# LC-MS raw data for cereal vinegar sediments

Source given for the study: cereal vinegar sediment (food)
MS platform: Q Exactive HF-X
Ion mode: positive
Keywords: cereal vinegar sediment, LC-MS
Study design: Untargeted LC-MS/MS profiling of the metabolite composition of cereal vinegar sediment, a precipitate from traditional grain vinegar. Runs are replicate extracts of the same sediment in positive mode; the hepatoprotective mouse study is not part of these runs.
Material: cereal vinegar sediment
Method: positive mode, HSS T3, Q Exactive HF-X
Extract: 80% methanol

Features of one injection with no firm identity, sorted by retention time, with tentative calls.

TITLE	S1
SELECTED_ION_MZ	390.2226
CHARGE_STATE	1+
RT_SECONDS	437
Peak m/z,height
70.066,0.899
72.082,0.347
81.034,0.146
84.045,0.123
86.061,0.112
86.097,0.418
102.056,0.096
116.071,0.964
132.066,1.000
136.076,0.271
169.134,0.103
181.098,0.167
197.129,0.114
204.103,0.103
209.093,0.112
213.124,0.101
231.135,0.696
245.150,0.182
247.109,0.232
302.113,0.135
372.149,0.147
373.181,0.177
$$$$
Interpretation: Fragments with one fitting formula: 169.134 C9H17N2O+, 136.076 C8H10NO+, 132.066 C5H10NO3+, 116.071 C5H10NO2+, 102.056 C4H8NO2+, 86.097 C5H12N+, 86.061 C4H8NO+, 84.045 C4H6NO+, 81.034 C5H5O+, 72.082 C4H10N+, 70.066 C4H8N+. Ranked ion formulas (unconfirmed): C17H32N3O7+ (score 0.09, explains 84%).

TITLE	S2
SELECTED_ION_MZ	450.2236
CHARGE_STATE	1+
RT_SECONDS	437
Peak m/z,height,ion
70.066,0.645,C4H8N+
72.082,0.033,
86.097,0.054,C5H12N+
98.061,0.041,C5H8NO+
110.072,0.035,
116.071,0.040,C5H10NO2+
126.056,0.038,
128.071,0.184,C6H10NO2+
132.081,0.037,
144.102,0.066,C7H14NO2+
178.087,0.683,C10H12NO2+
194.082,0.030,
241.155,0.032,
245.114,1.000,C10H17N2O5+
257.112,0.054,
263.176,0.032,
270.112,0.032,
275.140,0.058,C15H19N2O3+
279.135,0.079,C14H19N2O4+
288.123,0.033,
307.203,0.034,
432.175,0.029,
$$$$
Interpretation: Likely formula C22H31N3O7 ([M+H]+, ion C22H32N3O7+). (p = 0.84)

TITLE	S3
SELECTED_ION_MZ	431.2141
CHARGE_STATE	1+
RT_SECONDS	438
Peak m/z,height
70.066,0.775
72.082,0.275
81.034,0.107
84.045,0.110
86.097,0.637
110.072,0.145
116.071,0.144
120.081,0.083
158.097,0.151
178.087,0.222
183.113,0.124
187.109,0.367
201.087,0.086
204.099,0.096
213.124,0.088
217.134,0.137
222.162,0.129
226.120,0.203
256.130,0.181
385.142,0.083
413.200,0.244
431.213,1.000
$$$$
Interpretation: Fragments with one fitting formula: 158.097 C11H12N+, 120.081 C8H10N+, 116.071 C5H10NO2+, 110.072 C5H8N3+, 86.097 C5H12N+, 81.034 C5H5O+, 72.082 C4H10N+, 70.066 C4H8N+. Ranked ion formulas (unconfirmed): C18H31N4O8+ (score 0.13, explains 87%).

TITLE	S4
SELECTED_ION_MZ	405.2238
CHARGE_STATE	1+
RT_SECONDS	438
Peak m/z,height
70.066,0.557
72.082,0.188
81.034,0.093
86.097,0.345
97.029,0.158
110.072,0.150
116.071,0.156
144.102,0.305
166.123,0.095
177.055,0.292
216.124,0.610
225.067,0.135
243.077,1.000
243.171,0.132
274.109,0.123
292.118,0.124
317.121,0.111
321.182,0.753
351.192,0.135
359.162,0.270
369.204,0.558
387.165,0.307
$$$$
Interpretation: Precursor loses 2 H2O to 369.204, C6H10O5 to 243.171. Fragments with one fitting formula: 166.123 C10H16NO+, 144.102 C7H14NO2+, 116.071 C5H10NO2+, 110.072 C5H8N3+, 97.029 C5H5O2+, 86.097 C5H12N+, 81.034 C5H5O+.

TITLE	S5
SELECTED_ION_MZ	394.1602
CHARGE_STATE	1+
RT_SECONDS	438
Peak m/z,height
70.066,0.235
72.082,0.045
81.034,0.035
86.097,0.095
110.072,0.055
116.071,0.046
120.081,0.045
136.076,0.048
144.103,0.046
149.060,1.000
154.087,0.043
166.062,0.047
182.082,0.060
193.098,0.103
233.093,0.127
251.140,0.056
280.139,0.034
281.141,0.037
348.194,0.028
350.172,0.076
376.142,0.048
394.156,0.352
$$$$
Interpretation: Fragments with one fitting formula: 110.072 C5H8N3+, 86.097 C5H12N+, 70.066 C4H8N+. Ranked ion formulas (unconfirmed): C18H24N3O7+ (score 0.26, explains 86%).

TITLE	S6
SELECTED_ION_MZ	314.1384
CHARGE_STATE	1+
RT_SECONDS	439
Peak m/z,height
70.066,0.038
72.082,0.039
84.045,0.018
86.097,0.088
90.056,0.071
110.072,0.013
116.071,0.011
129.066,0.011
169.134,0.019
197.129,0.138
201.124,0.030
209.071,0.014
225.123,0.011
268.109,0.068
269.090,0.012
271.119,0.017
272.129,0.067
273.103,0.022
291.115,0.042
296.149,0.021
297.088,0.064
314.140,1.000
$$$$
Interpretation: Best ion formula, uncertain: C18H20NO4+. This ion alone may not settle the call.

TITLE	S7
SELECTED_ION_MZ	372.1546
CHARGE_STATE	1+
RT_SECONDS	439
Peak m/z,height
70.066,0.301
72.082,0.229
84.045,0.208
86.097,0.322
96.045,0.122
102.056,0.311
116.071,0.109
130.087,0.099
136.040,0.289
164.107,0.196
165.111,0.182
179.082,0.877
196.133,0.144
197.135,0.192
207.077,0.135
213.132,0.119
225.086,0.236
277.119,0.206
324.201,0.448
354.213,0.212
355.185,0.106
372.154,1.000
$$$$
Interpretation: Fragments with one fitting formula: 164.107 C10H14NO+, 130.087 C6H12NO2+, 116.071 C5H10NO2+, 102.056 C4H8NO2+, 96.045 C5H6NO+, 86.097 C5H12N+, 84.045 C4H6NO+, 72.082 C4H10N+, 70.066 C4H8N+.

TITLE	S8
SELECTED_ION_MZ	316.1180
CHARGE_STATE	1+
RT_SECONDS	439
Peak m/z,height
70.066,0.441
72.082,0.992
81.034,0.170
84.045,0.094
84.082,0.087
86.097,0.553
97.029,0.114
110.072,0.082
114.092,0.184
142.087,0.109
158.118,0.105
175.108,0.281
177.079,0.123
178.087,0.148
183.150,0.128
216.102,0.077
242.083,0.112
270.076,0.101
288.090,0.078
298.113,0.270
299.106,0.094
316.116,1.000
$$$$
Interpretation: Precursor loses C2H6O to 270.076. Ranked ion formulas (unconfirmed): C17H18NO5+ (score 0.88, explains 66%). If right, neutral C17H17NO5, [M+H]+. Under C17H18NO5+: main product ions: 270.076 C15H12NO4+, 242.083 C14H12NO3+, 216.102 C13H14NO2+, 178.087 C10H12NO2+, 142.087 C7H12NO2+, 114.092 C6H12NO+, 97.029 C5H5O2+, 86.097 C5H12N+, 84.082 C5H10N+, 84.045 C4H6NO+, 81.034 C5H5O+, 72.082 C4H10N+, 70.066 C4H8N+.

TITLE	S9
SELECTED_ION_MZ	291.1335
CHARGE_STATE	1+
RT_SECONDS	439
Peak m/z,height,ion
70.066,0.054,C4H8N+
81.034,0.030,C5H5O+
86.097,0.090,C5H12N+
100.076,0.073,C5H10NO+
132.066,0.035,C5H10NO3+
132.102,0.030,C6H14NO2+
136.076,0.173,C8H10NO+
143.059,0.036,
177.054,0.036,
184.076,0.041,C12H10NO+
213.103,0.032,C13H13N2O+
214.087,0.048,C13H12NO2+
228.125,0.033,
232.098,0.069,C13H14NO3+
245.130,0.043,C14H17N2O2+
246.114,0.046,C14H16NO3+
255.114,0.054,C15H15N2O2+
256.095,0.035,
263.141,0.051,C14H19N2O3+
273.126,0.146,
274.109,0.087,C15H16NO4+
291.137,1.000,C15H19N2O4+ (precursor)
$$$$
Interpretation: Best ion formula, uncertain: C15H19N2O4+. (p = 0.84)

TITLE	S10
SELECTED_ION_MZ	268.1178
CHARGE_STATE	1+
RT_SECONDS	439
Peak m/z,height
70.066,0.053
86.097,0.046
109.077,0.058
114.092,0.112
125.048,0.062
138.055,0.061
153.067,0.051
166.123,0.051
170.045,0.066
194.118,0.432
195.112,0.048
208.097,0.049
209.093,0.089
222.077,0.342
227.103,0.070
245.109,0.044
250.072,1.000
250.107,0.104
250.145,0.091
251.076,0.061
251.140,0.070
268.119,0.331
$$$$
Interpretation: Likely formula C13H17NO5 ([M+H]+, ion C13H18NO5+).

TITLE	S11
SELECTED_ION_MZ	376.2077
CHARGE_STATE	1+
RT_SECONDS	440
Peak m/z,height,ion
70.066,0.378,C4H8N+
72.082,0.173,C4H10N+
81.034,0.076,C5H5O+
86.097,0.223,C5H12N+
99.045,0.080,C5H7O2+
110.072,0.077,C5H8N3+
118.050,0.146,C4H8NO3+
144.102,0.101,C7H14NO2+
147.092,0.295,C9H11N2+
217.118,0.283,C9H17N2O4+
231.135,0.074,C10H19N2O4+
234.113,0.066,C13H16NO3+
243.089,1.000,
244.083,0.083,C10H14NO6+
263.139,0.057,
279.135,0.170,C14H19N2O4+
286.108,0.107,
286.156,0.096,C16H20N3O2+
316.119,0.115,
334.131,0.074,
358.129,0.124,
359.132,0.077,
$$$$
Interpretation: Likely formula C16H29N3O7 ([M+H]+, ion C16H30N3O7+). This scan alone may not settle the call. (p = 0.84)

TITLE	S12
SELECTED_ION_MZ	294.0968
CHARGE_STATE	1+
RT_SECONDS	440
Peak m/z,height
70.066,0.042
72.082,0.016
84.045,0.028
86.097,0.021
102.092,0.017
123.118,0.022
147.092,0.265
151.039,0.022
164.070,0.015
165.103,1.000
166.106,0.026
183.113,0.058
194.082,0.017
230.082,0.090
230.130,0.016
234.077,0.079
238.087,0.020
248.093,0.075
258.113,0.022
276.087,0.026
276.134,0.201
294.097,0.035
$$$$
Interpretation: Best ion formula, uncertain: C14H16NO6+. Some main peaks are unassigned, so the spectrum may be mixed.

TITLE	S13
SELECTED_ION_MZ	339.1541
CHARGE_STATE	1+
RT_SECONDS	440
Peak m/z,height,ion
70.066,0.394,C4H8N+
83.050,0.132,C5H7O+
86.097,0.177,C5H12N+
96.045,0.211,C5H6NO+
110.072,0.191,
111.045,0.975,C6H7O2+
126.055,0.096,C6H8NO2+
156.077,0.136,
177.055,0.276,C10H9O3+
177.103,0.098,C10H13N2O+
195.114,0.118,C10H15N2O2+
198.112,0.216,C10H16NO3+
229.156,0.299,
244.119,0.333,C11H18NO5+
261.124,0.139,C14H17N2O3+
275.176,0.149,
279.135,0.105,C14H19N2O4+
293.151,0.115,C15H21N2O4+
303.136,0.107,C16H19N2O4+
321.145,0.117,C16H21N2O5+
321.182,0.471,
339.155,1.000,C16H23N2O6+ (precursor)
$$$$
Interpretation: Best ion formula, uncertain: C16H23N2O6+. This ion alone may not settle the call. (p = 0.62)

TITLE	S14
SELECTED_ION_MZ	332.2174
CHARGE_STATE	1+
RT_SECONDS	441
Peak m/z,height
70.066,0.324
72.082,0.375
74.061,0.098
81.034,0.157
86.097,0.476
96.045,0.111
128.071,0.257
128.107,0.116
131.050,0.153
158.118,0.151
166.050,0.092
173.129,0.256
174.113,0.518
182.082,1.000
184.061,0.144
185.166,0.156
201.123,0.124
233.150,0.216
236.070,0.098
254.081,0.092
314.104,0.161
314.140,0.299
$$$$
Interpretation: Fragments with one fitting formula: 174.113 C8H16NO3+, 173.129 C8H17N2O2+, 128.107 C7H14NO+, 128.071 C6H10NO2+, 96.045 C5H6NO+, 86.097 C5H12N+, 81.034 C5H5O+, 74.061 C3H8NO+, 72.082 C4H10N+, 70.066 C4H8N+. Ranked ion formulas (unconfirmed): C15H30N3O5+ (score 0.27, explains 79%).

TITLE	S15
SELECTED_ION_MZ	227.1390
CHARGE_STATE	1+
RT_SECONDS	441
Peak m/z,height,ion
70.066,0.252,C4H8N+
72.082,0.052,C4H10N+
84.045,0.059,C4H6NO+
85.066,0.125,C5H9O+
86.097,1.000,C5H12N+
116.071,0.082,C5H10NO2+
131.086,0.041,C10H11+
135.092,0.044,C8H11N2+
149.097,0.060,C10H13O+
149.108,0.068,C9H13N2+
167.107,0.080,C10H15O2+
181.044,0.059,
181.098,0.066,C9H13N2O2+
181.134,0.080,C10H17N2O+
186.133,0.045,
191.122,0.144,
199.181,0.058,
209.072,0.893,
209.092,0.059,
209.129,0.155,C11H17N2O2+
210.075,0.064,
227.138,0.757,C11H19N2O3+ (precursor)
$$$$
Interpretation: Likely formula C11H18N2O3 ([M+H]+, ion C11H19N2O3+). Likely class: Carboxylic acids and derivatives. (p = 0.88)

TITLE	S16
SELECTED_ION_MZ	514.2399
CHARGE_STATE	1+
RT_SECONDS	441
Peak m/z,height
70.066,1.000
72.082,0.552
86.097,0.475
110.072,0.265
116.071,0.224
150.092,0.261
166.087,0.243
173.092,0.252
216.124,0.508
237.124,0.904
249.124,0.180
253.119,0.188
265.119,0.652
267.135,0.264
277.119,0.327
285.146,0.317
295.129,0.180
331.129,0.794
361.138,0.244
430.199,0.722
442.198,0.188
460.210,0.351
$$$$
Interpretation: Precursor loses 3 H2O to 460.210. Fragments with one fitting formula: 173.092 C7H13N2O3+, 116.071 C5H10NO2+, 110.072 C5H8N3+, 86.097 C5H12N+, 72.082 C4H10N+, 70.066 C4H8N+.

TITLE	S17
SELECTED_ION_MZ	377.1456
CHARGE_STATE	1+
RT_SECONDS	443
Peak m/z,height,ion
57.034,0.050,C3H5O+
69.034,0.087,C4H5O+
70.066,0.262,C4H8N+
72.082,0.039,
81.034,0.048,C5H5O+
86.097,0.113,C5H12N+
99.045,0.084,C5H7O2+
116.071,0.076,C5H10NO2+
144.102,0.038,
165.103,0.042,C9H13N2O+
177.055,0.056,C10H9O3+
218.140,0.107,
235.145,0.104,C13H19N2O2+
243.088,1.000,C12H11N4O2+ from *n1c2nc(=O)[nH]c(=O)c-2nc2cc(C)c(C)cc21
243.112,0.044,
244.093,0.037,
263.140,0.065,C14H19N2O3+
280.139,0.042,
323.198,0.077,
359.134,0.081,
360.147,0.070,
377.147,0.776,C17H21N4O6+ (precursor)
$$$$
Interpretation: Likely Riboflavin, Cc1cc2nc3c(=O)[nH]c(=O)nc-3n(CC(O)C(O)C(O)CO)c2cc1C (C17H20N4O6, [M+H]+). (p = 0.77).
Chance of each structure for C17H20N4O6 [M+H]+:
  77% Riboflavin, Cc1cc2nc3c(=O)[nH]c(=O)nc-3n(CC(O)C(O)C(O)CO)c2cc1C
  7% Cc1cccc2c1nc1c(=O)n(C)c(=O)nc-1n2CC(O)C(O)C(O)CO
  4% Cc1cc2nc3[nH]c(=O)n(CC(O)C(O)C(O)CO)c(=O)c3nc2cc1C
  12% something else

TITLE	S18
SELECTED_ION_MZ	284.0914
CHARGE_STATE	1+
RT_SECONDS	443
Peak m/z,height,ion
55.019,0.043,C3H3O+
65.039,0.047,C5H5+
70.066,0.069,C4H8N+
86.097,0.072,
93.034,0.158,C6H5O+
96.045,0.243,C5H6NO+
105.071,0.117,C8H9+
115.055,0.040,
133.065,0.170,C9H9O+
137.060,0.057,C8H9O2+
161.060,0.064,C10H9O2+
177.103,0.038,
189.055,1.000,C11H9O3+
190.059,0.050,
213.067,0.035,
238.107,0.033,
239.139,0.040,
257.093,0.054,
266.103,0.034,
266.139,0.103,
267.138,0.034,
284.093,0.184,C16H14NO4+ (precursor)
$$$$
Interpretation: Best ion formula, uncertain: C16H14NO4+. (p = 0.72)

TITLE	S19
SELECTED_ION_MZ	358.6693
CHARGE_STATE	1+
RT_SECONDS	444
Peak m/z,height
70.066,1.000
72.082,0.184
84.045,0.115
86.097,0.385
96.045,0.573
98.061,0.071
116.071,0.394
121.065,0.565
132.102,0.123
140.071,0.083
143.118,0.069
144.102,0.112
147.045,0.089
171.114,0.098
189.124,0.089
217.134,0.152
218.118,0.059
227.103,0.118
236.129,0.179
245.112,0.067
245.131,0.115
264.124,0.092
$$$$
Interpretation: Fragments with one fitting formula: 144.102 C7H14NO2+, 143.118 C7H15N2O+, 140.071 C7H10NO2+, 132.102 C6H14NO2+, 121.065 C8H9O+, 116.071 C5H10NO2+, 98.061 C5H8NO+, 96.045 C5H6NO+, 86.097 C5H12N+, 84.045 C4H6NO+, 72.082 C4H10N+, 70.066 C4H8N+.

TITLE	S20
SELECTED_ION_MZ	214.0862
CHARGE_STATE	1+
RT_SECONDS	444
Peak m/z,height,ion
70.066,0.016,
130.066,0.021,
136.096,0.016,
154.065,0.440,C11H8N+
155.071,0.016,
168.081,1.000,C12H10N+
168.107,0.012,
169.088,0.073,
170.097,0.079,C12H12N+
172.076,0.089,C11H10NO+
178.106,0.048,
185.072,0.011,
186.075,0.110,
186.092,0.016,
196.058,0.031,
196.076,0.138,C13H10NO+
196.116,0.044,
214.087,0.476,C13H12NO2+ (precursor)
$$$$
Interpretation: Likely formula C13H11NO2 ([M+H]+, ion C13H12NO2+). (p = 0.72)

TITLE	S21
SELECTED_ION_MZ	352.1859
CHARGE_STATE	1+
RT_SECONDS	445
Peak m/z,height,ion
55.055,0.044,C4H7+
60.045,0.077,C2H6NO+
70.066,0.087,C4H8N+
72.082,1.000,C4H10N+
86.097,0.058,C5H12N+
116.071,0.038,
120.081,0.226,C8H10N+
136.076,0.050,C8H10NO+
141.102,0.044,C7H13N2O+
144.102,0.034,
159.113,0.545,C7H15N2O2+
166.087,0.565,C9H12NO2+
170.118,0.044,C9H16NO2+
187.108,0.292,C8H15N2O3+
207.113,0.135,C11H15N2O2+
207.148,0.036,
235.108,0.073,C12H15N2O3+
253.119,0.677,C12H17N2O4+
275.140,0.046,C15H19N2O3+
335.105,0.056,
335.162,0.107,C17H23N2O5+
352.186,0.140,C17H26N3O5+ (precursor)
$$$$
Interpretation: [M+H]+ of C17H25N3O5; probably Val-Ser-Phe, CC(C)C(N)C(=O)NC(CO)C(=O)NC(Cc1ccccc1)C(=O)O or a near isomer. Likely class: Polypeptides. (p = 0.73).
Chance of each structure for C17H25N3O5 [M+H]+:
  73% Val-Ser-Phe, CC(C)C(N)C(=O)NC(CO)C(=O)NC(Cc1ccccc1)C(=O)O
  27% something else

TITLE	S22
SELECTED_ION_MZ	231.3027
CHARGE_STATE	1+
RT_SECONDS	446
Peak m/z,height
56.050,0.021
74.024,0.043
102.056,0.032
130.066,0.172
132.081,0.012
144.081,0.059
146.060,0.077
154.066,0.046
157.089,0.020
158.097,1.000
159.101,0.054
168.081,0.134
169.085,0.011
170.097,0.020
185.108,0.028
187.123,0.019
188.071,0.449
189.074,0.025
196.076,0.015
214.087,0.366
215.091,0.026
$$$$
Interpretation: Unknown.
